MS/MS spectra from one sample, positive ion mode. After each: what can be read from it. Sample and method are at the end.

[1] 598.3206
70.0655 217 C4H8N+
84.0812 103 C5H10N+
86.0965 305 C5H12N+
110.0715 999 C5H8N3+
129.0912 44
129.1017 95
156.0776 62 C6H10N3O2+
166.0980 104 C8H12N3O+
231.1003 66
239.1141 236 C10H15N4O3+
306.1190 215
580.3157 67
Best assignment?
Ion C26H44N7O9+, likely [M+H]+ of C26H43N7O9; structure open. Estimated probability 0.74. Retention time: 1.5 min.

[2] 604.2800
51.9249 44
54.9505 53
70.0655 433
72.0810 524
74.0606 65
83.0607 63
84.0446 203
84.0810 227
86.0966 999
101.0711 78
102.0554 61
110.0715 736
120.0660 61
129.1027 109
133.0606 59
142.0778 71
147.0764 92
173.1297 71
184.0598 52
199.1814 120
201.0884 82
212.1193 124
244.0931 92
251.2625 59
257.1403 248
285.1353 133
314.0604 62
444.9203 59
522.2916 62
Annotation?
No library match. Candidate ion formulas, none certain: C23H43N5NaO12+, score 0.16. By mass alone: 147.0764 C5H11N2O3+, 120.0660 C4H10NO3+, 110.0715 C5H8N3+, 102.0554 C4H8NO2+, 101.0711 C4H9N2O+, 86.0966 C5H12N+, 84.0810 C5H10N+, 84.0446 C4H6NO+, 83.0607 C4H7N2+, 74.0606 C3H8NO+, 72.0810 C4H10N+, 70.0655 C4H8N+. Commonly read as 110.0715 (histidine immonium), 86.0966 (leucine or isoleucine immonium), 84.0810 (lysine or pipecolate immonium), though other structures fit. Retention time: 1.5 min.

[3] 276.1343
70.0655 65 C4H8N+
72.0812 28
84.0448 41 C4H6NO+
84.0810 57 C5H10N+
86.0967 74 C5H12N+
99.0555 86 C4H7N2O+
110.0717 36
120.0810 56 C8H10N+
129.1022 55
130.0650 52 C9H8N+
132.0813 48 C9H10N+
144.0810 26
146.0602 151 C9H8NO+
159.0920 40
187.0870 37
188.0709 999 C11H10NO2+ (loss of C3H8N2O)
189.0740 50
205.0975 421 C11H13N2O2+ (loss of C3H5NO)
206.1011 35
230.1292 36
276.1355 64 precursor
Which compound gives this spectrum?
[M+H]+ of C14H17N3O3; probably Alanyl-tryptophan, CC(N)C(=O)NC(Cc1c[nH]c2ccccc12)C(=O)O or a near isomer. Likely class: Carboxylic acids and derivatives. Estimated probability 0.73. Retention time: 1.5 min.
Possible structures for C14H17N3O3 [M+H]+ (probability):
- Alanyl-tryptophan, CC(N)C(=O)NC(Cc1c[nH]c2ccccc12)C(=O)O: 0.73
- something else: 0.27

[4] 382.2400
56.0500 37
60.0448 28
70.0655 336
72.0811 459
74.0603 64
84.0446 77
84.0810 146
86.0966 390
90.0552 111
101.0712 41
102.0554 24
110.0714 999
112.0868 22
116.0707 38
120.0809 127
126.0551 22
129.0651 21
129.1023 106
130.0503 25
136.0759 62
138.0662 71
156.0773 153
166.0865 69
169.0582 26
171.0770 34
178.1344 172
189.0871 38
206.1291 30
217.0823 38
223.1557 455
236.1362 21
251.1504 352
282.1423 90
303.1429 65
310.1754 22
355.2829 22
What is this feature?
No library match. No formula scored well. By mass alone: 156.0773 C6H10N3O2+, 138.0662 C6H8N3O+, 136.0759 C8H10NO+, 120.0809 C8H10N+, 110.0714 C5H8N3+, 90.0552 C3H8NO2+, 86.0966 C5H12N+, 84.0810 C5H10N+, 84.0446 C4H6NO+, 74.0603 C3H8NO+, 72.0811 C4H10N+, 70.0655 C4H8N+. Commonly read as 110.0714 (histidine immonium), 86.0966 (leucine or isoleucine immonium), 70.0655 (proline immonium), though other structures fit. Retention time: 1.5 min.

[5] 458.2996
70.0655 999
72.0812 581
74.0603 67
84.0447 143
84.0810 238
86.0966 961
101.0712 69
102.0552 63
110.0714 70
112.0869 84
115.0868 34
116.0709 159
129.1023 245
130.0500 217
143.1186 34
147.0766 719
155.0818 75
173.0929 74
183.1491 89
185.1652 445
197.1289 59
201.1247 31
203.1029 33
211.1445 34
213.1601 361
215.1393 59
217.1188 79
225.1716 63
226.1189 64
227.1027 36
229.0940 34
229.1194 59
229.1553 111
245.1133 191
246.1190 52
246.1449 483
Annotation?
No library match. No formula scored well. By mass alone: 155.0818 C7H11N2O2+, 147.0766 C5H11N2O3+, 130.0500 C5H8NO3+, 116.0709 C5H10NO2+, 112.0869 C5H10N3+, 110.0714 C5H8N3+, 102.0552 C4H8NO2+, 101.0712 C4H9N2O+, 86.0966 C5H12N+, 84.0810 C5H10N+, 84.0447 C4H6NO+, 74.0603 C3H8NO+, 72.0812 C4H10N+, 70.0655 C4H8N+. Commonly read as 86.0966 (leucine or isoleucine immonium), 84.0810 (lysine or pipecolate immonium), 70.0655 (proline immonium), though other structures fit. Retention time: 1.5 min.

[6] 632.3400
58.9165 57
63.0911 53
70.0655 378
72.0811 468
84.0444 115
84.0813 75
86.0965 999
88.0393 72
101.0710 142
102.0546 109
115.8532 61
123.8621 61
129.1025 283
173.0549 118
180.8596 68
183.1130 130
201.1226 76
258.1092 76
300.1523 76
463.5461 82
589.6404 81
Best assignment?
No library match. No formula scored well. By mass alone: 102.0546 C4H8NO2+, 101.0710 C4H9N2O+, 88.0393 C3H6NO2+, 86.0965 C5H12N+, 84.0813 C5H10N+, 84.0444 C4H6NO+, 72.0811 C4H10N+, 70.0655 C4H8N+. Commonly read as 86.0965 (leucine or isoleucine immonium), 70.0655 (proline immonium), though other structures fit. Retention time: 1.5 min.

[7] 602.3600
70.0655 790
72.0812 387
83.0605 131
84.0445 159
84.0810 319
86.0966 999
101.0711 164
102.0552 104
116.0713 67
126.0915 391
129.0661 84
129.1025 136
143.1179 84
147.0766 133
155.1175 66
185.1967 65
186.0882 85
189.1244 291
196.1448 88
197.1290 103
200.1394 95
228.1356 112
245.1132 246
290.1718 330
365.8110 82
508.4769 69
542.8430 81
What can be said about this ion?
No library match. No formula scored well. By mass alone: 147.0766 C5H11N2O3+, 143.1179 C7H15N2O+, 129.0661 C5H9N2O2+, 126.0915 C7H12NO+, 116.0713 C5H10NO2+, 102.0552 C4H8NO2+, 101.0711 C4H9N2O+, 86.0966 C5H12N+, 84.0810 C5H10N+, 84.0445 C4H6NO+, 83.0605 C4H7N2+, 72.0812 C4H10N+, 70.0655 C4H8N+. Commonly read as 86.0966 (leucine or isoleucine immonium), 84.0810 (lysine or pipecolate immonium), 84.0445 (glutamate or glutamine fragment), though other structures fit. Retention time: 1.5 min.

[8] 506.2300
56.0501 81 C3H6N+
70.0655 809 C4H8N+
72.0811 484 C4H10N+
83.0606 72 C4H7N2+
84.0446 409 C4H6NO+
84.0809 73 C5H10N+
86.0967 999 C5H12N+
87.0554 65 C3H7N2O+
101.0711 235 C4H9N2O+
102.0551 183 C4H8NO2+
104.0529 385 C4H10NS+
110.0715 321 C5H8N3+
120.0807 67 C8H10N+
129.0660 87 C5H9N2O2+
129.1025 195
130.0500 84 C5H8NO3+
133.0608 224 C4H9N2O3+
136.0760 88 C8H10NO+
147.0765 79 C5H11N2O3+
150.0587 83 C5H12NO2S+
167.0815 158 C8H11N2O2+
173.0921 193 C7H13N2O3+
182.1291 97 C9H16N3O+
183.1132 257 C9H15N2O2+
187.0709 64 C7H11N2O4+
187.0868 86 C11H11N2O+
196.1452 85 C10H18N3O+
197.1290 97 C10H17N2O2+
200.1386 161
201.1245 63 C9H17N2O3+
210.1237 67 C10H16N3O2+
215.1400 74 C10H19N2O3+
228.1350 84 C10H18N3O3+
246.0909 72
261.0914 175
279.1340 223 C14H19N2O4+
Annotation?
Ion formula probably C20H36N5O8S+. This ion alone may not settle the call. Estimated probability 0.64. Retention time: 1.5 min.

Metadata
Species: Mus musculus
Instrument: Q Exactive
Run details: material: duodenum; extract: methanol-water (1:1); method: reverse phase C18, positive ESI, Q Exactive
Study: ABX 3D Mouse Plates 1-16
MassIVE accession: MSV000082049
